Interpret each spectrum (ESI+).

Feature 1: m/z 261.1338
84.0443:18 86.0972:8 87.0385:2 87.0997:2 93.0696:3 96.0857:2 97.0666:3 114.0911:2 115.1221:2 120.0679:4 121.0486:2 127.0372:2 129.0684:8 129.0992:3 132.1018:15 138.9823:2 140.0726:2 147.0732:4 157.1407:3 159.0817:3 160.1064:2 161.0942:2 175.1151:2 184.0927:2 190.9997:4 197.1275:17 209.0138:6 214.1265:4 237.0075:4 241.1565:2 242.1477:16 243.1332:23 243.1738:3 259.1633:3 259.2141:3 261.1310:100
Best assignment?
Fragments with one fitting formula: 93.0696 C7H9+, 86.0972 C5H12N+, 84.0443 C4H6NO+. Observed at 0.7 min.

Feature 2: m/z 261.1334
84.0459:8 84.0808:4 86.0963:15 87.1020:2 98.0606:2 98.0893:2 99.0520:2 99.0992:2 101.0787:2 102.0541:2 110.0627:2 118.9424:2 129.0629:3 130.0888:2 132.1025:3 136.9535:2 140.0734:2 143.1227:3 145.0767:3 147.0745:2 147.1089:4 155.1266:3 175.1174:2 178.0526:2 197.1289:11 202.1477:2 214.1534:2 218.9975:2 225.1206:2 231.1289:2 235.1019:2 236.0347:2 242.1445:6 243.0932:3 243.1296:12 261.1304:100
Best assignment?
Fragments with one fitting formula: 145.0767 C9H9N2+, 132.1025 C6H14NO2+, 98.0606 C5H8NO+, 86.0963 C5H12N+, 84.0808 C5H10N+. Observed at 0.7 min.

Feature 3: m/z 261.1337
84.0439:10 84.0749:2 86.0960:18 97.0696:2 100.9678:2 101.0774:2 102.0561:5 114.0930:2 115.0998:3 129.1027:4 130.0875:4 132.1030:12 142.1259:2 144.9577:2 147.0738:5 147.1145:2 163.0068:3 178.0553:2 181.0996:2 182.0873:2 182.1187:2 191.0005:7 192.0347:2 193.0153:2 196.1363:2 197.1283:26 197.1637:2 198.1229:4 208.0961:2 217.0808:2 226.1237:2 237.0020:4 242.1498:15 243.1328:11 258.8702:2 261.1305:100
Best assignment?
Fragments with one fitting formula: 129.1027 C6H13N2O+, 86.0960 C5H12N+, 84.0439 C4H6NO+. Observed at 0.7 min.

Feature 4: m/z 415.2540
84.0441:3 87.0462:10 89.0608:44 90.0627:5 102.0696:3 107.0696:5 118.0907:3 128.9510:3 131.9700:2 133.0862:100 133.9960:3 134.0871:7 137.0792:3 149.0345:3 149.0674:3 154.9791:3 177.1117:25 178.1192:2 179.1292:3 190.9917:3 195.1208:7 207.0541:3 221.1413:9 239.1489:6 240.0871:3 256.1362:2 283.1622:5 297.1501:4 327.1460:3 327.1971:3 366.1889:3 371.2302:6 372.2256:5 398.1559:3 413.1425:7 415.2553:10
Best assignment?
[M+H]+ of C18H38O10, probably Nonaethylene glycol, OCCOCCOCCOCCOCCOCCOCCOCCOCCO. A better scan would help confirm this. (p = 0.90). Observed at 0.7 min.
Structure candidates for C18H38O10 [M+H]+, most likely first: Nonaethylene glycol, OCCOCCOCCOCCOCCOCCOCCOCCOCCO: 0.90; not listed: 0.10

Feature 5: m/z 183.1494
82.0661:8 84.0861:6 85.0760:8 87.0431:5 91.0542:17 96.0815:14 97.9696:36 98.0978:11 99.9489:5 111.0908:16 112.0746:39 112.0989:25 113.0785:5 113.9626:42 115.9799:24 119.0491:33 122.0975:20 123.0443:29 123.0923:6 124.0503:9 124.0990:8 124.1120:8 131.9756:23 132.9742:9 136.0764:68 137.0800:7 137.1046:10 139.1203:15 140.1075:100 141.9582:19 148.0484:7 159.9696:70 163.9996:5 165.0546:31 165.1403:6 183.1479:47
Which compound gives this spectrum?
Best ion formula, uncertain: C10H19N2O+. Much of the strong signal is not assigned to this ion. Observed at 0.6 min.

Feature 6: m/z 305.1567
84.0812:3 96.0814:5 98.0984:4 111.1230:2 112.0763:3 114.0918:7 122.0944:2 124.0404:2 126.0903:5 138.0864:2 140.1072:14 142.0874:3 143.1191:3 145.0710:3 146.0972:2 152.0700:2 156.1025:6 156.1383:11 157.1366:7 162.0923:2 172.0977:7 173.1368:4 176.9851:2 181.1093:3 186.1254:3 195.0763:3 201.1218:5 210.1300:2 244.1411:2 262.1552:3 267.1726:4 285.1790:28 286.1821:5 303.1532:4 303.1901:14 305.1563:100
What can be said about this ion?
Fragments with one fitting formula: 156.1383 C9H18NO+, 140.1072 C8H14NO+, 96.0814 C6H10N+, 84.0812 C5H10N+. Observed at 0.7 min.

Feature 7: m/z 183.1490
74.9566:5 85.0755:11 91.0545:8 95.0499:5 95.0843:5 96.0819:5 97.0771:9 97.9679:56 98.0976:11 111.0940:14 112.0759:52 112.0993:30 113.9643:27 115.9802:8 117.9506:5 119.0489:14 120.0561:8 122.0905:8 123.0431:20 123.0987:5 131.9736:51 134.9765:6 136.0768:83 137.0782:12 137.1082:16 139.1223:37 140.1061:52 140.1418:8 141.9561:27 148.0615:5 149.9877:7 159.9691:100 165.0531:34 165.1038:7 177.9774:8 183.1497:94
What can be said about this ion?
Neutral losses: C2H6O to 137.1082. Best ion formula, uncertain: C10H19N2O+. The call may need more than this one scan. Much of the strong signal is not assigned to this ion. Observed at 0.6 min.

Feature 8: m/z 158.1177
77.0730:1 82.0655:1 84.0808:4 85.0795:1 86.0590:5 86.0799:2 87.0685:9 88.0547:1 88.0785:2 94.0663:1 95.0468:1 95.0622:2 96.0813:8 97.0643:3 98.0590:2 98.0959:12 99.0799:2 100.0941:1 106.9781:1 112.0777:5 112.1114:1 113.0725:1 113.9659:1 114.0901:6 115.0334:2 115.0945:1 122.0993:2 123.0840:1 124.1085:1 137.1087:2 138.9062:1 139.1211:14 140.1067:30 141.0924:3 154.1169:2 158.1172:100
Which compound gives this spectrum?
Neutral losses: H2O to 140.1067, C2H4O2 to 98.0959. The ion is C8H16NO2+. A better scan would help confirm this. (p = 0.97). Observed at 0.7 min.

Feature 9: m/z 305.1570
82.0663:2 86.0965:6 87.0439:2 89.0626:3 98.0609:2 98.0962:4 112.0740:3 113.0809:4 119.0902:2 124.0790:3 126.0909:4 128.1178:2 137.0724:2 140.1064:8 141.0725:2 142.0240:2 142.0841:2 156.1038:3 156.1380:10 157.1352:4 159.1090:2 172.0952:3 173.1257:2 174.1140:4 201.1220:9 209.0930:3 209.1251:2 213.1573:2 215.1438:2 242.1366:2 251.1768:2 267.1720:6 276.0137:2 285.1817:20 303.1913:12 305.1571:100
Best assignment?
Fragments with one fitting formula: 128.1178 C6H14N3+, 98.0962 C6H12N+, 87.0439 C4H7O2+, 86.0965 C5H12N+. Observed at 0.7 min.

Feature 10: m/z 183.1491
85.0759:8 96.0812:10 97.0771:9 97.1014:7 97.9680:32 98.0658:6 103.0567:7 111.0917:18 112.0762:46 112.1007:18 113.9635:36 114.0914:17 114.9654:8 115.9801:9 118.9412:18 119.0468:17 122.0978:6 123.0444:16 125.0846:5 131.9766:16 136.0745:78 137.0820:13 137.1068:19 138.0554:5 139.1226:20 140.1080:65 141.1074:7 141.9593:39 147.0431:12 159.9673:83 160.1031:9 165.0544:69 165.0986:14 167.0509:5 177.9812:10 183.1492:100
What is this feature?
Neutral losses: C2H6O to 137.1068. Best ion formula, uncertain: C10H19N2O+. The call may need more than this one scan. Much of the strong signal is not assigned to this ion. Observed at 0.6 min.

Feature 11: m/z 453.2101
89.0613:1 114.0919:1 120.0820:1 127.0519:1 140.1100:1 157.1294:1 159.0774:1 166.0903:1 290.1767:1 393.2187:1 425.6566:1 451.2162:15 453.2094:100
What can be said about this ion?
Best ion formula, uncertain: C18H38KO10+. Another ion of the same compound would help confirm this. Observed at 0.6 min.

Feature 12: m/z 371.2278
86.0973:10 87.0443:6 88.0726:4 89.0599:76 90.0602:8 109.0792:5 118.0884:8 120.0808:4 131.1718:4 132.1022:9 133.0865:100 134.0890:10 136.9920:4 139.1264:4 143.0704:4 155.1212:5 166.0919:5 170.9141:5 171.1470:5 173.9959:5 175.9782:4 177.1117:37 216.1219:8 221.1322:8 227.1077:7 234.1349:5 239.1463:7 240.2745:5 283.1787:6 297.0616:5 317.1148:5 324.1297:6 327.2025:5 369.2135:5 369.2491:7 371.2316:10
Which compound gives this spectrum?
Best ion formula, uncertain: C16H35O9+. A better scan would help confirm this. (p = 0.87). Observed at 0.7 min.

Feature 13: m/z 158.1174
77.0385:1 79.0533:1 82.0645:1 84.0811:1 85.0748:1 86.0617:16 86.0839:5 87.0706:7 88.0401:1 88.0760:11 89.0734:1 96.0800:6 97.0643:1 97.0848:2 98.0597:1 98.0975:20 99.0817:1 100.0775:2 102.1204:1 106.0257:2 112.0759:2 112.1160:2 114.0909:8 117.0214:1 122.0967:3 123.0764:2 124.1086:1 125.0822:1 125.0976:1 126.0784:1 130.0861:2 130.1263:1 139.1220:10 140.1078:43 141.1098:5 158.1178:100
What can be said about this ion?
Neutral losses: H2O to 140.1078, C2H4O2 to 98.0975. The ion is C8H16NO2+. A better scan would help confirm this. (p = 0.97). Observed at 0.7 min.

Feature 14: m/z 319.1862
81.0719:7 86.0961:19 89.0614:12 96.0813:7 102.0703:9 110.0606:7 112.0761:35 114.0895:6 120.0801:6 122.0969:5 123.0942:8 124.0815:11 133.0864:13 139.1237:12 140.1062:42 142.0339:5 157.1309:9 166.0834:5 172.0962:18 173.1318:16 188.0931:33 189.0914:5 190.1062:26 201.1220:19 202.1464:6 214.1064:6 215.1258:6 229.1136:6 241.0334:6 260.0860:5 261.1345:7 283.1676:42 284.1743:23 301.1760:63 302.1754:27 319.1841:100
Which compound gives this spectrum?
Neutral losses: H2O to 301.1760, C6H12O6 to 139.1237. Fragments with one fitting formula: 139.1237 C8H15N2+, 133.0864 C6H13O3+, 112.0761 C6H10NO+, 96.0813 C6H10N+, 86.0961 C5H12N+. Observed at 0.6 min.

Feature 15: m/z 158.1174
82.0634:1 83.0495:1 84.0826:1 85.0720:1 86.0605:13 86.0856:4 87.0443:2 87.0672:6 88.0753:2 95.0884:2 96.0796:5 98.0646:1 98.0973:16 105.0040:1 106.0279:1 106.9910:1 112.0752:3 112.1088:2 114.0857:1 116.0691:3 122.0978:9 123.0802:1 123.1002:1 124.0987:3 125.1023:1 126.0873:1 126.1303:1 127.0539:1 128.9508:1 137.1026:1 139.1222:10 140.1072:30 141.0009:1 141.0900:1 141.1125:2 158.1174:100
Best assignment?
Neutral losses: H2O to 140.1072, C2H4O2 to 98.0973. The ion is C8H16NO2+. A better scan would help confirm this. (p = 0.97). Observed at 0.7 min.

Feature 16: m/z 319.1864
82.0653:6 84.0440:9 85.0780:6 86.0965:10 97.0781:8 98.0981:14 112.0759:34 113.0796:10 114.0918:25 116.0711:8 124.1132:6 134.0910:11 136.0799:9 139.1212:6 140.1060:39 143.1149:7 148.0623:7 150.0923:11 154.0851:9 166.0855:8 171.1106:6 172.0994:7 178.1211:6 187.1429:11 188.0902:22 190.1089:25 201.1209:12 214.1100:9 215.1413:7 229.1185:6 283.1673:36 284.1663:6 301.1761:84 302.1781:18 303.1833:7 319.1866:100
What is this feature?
Neutral losses: H2O to 301.1761. Fragments with one fitting formula: 116.0711 C5H10NO2+, 114.0918 C6H12NO+, 112.0759 C6H10NO+, 86.0965 C5H12N+, 84.0440 C4H6NO+. Observed at 0.6 min.

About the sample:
Source: Homo sapiens
Mass spectrometer: maXis
Sample: method: maXis QTOF LC-MS
Title: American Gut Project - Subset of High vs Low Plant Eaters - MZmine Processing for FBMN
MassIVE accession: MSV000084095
